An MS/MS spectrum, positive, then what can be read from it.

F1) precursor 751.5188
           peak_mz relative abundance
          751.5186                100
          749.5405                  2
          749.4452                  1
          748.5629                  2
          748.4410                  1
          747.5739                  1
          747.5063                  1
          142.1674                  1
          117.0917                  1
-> The ion is C37H76NaO13+. This ion alone may not settle the call. Retention time: 397 s.
